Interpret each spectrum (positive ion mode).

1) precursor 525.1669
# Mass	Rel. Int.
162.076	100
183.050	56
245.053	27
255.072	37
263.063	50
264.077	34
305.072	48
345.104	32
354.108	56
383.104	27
Losses from the precursor: C6H12O6 to 345.104. Retention time: 0.2 min.

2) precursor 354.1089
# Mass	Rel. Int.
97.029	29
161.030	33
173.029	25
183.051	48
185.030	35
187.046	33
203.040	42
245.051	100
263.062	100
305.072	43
Unknown. Retention time: 0.2 min.

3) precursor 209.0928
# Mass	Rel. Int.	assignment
84.045	21	C4H6NO+
118.063	30
120.045	27	C7H6NO+
125.071	54	C6H9N2O+
136.077	29	C8H10NO+
146.059	58
149.107	20
162.082	22
164.107	19
181.098	100	C9H13N2O2+
Ion formula probably C10H13N2O3+. (p = 0.53). Retention time: 0.5 min.

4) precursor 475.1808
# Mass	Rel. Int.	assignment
116.071	16	C5H10NO2+
147.077	18	C5H11N2O3+
183.114	15	C9H15N2O2+
184.044	22
227.104	33
228.134	15
230.049	52
248.058	24	C12H10NO5+
249.086	100
250.089	16
Tentatively PyroGlu-Pro, O=C1CCC(C(=O)N2CCCC2C(=O)O)N1 or a related isomer (C10H14N2O4, [2M+Na]+). Likely class: Carboxylic acids and derivatives. This ion alone may not settle the call. (p = 0.69). Retention time: 0.6 min.

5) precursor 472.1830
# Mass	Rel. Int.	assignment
116.072	36	C5H10NO2+
127.050	12
181.099	16
209.092	11
227.104	83
228.105	13
230.049	13
249.086	100
292.118	8
310.128	9
Ion formula probably C21H30NO11+. (p = 0.81). Retention time: 0.6 min.
Ranked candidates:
O=C(O)C(Cc1ccccc1)NCC1(O)OCC(O)C(OC2OC(CO)C(O)C(O)C2O)C1O as [M+H-H2O]+ (0.26)
O=C(O)C(Cc1ccccc1)NCC12OCC3OC(CO)(OCC(O1)C(O)C2O)C(O)C3O as [M+H]+ (in silico) (0.04)
not listed (0.70)

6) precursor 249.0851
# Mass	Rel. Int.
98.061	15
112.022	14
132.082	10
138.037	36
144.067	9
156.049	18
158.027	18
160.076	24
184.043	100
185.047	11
The ion is C10H14N2NaO4+. This ion alone may not settle the call. Much of the strong signal is not assigned to this ion. Retention time: 0.6 min.

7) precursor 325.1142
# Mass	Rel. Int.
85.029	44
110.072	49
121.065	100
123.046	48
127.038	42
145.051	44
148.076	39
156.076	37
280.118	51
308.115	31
Losses from the precursor: C6H12O6 to 145.051. Low-mass fragments fit 85.029 C4H5O2+. Retention time: 0.4 min.

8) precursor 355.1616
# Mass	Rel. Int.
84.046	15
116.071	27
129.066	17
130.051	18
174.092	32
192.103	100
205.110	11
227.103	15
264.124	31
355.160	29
Low-mass fragments fit 116.071 C5H10NO2+, 84.046 C4H6NO+. Retention time: 0.7 min.

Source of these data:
Source given for the study: food fermentation metagenome
Instrument: maXis
Preparation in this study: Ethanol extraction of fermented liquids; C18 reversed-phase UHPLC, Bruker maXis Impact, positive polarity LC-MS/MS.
Run details: extract: ethanol; food ontology: complex; material: Beer; method: C18 RP-UHPLC, positive mode, maXis Impact; setting: beverage
Title: GFOP - Food - Plate3 fermentedLQ
Accession: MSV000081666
